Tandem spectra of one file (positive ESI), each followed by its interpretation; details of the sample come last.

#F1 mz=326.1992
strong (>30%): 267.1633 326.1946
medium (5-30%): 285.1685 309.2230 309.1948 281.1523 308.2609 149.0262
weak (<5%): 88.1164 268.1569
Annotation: Candidate ion formulas, none certain: C14H32NO5S+ (score 0.16, explains 43%). tR 1.4 min.

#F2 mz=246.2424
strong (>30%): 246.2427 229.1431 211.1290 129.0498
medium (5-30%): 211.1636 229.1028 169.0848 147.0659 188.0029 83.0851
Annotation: Ion formula probably C14H32NO2+. The call may need more than this one scan. Much of the strong signal is not assigned to this ion. tR 1.5 min.

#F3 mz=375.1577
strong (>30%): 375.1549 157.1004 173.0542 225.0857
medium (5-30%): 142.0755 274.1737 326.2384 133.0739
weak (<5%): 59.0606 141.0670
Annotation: Low-mass fragments fit 173.0542 C6H9N2O4+, 157.1004 C12H13+, 59.0606 C2H7N2+. tR 1.5 min.

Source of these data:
Organism or sample type: Mus musculus
Material: sciatic nerve
Treatment: high-fat diet, diet reversed to control
Strain: C57BL/6
Time: 24 weeks of age
Data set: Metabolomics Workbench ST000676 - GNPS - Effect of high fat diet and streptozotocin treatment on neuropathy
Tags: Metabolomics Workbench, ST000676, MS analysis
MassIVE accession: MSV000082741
